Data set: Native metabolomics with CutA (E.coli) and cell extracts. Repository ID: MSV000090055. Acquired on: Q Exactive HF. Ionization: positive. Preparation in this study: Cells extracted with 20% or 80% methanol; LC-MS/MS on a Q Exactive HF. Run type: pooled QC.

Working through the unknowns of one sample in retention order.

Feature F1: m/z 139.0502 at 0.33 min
69.071 | 1%
81.070 | 1%
93.045 | 8% (C5H5N2+ loss of CH2O2)
93.070 | 1%
95.049 | 1%
95.061 | 3%
97.065 | 2%
98.097 | 1%
111.092 | 2%
121.040 | 100% (C6H5N2O+ loss of H2O)
139.050 | 11% (C6H7N2O2+ precursor)
Assignment: [M+H]+ of C6H6N2O2, probably Urocanic acid, O=C(O)C=Cc1cnc[nH]1. Class: Azoles.
Chance of each structure for C6H6N2O2 [M+H]+: Urocanic acid, O=C(O)C=Cc1cnc[nH]1: 0.80; not listed: 0.20

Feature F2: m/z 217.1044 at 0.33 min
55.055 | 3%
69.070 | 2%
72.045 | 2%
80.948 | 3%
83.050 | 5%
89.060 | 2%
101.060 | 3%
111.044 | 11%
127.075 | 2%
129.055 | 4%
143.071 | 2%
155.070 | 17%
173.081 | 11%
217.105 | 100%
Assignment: Fragments with one fitting formula: 173.081 C8H13O4+, 143.071 C7H11O3+, 89.060 C4H9O2+, 72.045 C3H6NO+.

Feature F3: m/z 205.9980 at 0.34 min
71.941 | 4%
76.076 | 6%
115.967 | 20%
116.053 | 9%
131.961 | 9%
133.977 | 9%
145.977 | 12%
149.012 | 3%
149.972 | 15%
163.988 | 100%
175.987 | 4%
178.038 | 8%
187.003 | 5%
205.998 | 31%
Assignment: Likely inorganic or metal-containing ion.

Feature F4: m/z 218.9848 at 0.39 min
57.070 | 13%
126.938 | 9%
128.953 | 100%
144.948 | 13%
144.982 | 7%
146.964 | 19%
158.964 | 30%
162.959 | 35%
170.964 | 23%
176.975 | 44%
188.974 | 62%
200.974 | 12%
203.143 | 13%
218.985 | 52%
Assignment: Likely inorganic or metal-containing ion.

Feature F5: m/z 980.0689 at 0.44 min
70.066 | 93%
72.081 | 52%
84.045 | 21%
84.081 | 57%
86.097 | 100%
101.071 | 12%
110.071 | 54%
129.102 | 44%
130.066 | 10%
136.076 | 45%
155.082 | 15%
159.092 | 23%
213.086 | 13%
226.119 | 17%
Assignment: Fragments with one fitting formula: 110.071 C5H8N3+, 101.071 C4H9N2O+, 86.097 C5H12N+, 84.081 C5H10N+, 84.045 C4H6NO+, 72.081 C4H10N+. Possible markers: 110.071 (histidine immonium), 86.097 (leucine or isoleucine immonium), 84.081 (lysine or pipecolate immonium).

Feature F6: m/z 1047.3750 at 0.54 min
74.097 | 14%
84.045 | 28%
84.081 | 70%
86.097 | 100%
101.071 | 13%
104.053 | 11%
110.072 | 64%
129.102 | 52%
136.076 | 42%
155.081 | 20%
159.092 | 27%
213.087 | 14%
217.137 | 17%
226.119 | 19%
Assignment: Fragments with one fitting formula: 110.072 C5H8N3+, 101.071 C4H9N2O+, 86.097 C5H12N+, 84.081 C5H10N+, 84.045 C4H6NO+. Possible markers: 110.072 (histidine immonium), 86.097 (leucine or isoleucine immonium), 84.081 (lysine or pipecolate immonium).

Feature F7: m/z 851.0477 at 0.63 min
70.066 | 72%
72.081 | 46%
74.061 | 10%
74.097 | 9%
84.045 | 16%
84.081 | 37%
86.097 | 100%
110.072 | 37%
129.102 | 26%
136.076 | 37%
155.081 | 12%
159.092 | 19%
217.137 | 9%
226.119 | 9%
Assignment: Fragments with one fitting formula: 110.072 C5H8N3+, 86.097 C5H12N+, 84.081 C5H10N+, 84.045 C4H6NO+, 74.061 C3H8NO+. Possible markers: 110.072 (histidine immonium), 86.097 (leucine or isoleucine immonium), 84.081 (lysine or pipecolate immonium).

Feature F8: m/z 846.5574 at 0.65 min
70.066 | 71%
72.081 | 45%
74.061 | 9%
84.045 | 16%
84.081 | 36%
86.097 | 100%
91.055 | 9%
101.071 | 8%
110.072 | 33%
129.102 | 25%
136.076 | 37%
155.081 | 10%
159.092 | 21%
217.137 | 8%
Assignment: Fragments with one fitting formula: 110.072 C5H8N3+, 101.071 C4H9N2O+, 91.055 C7H7+, 86.097 C5H12N+, 84.081 C5H10N+, 84.045 C4H6NO+, 74.061 C3H8NO+. Possible markers: 110.072 (histidine immonium), 86.097 (leucine or isoleucine immonium), 84.081 (lysine or pipecolate immonium).
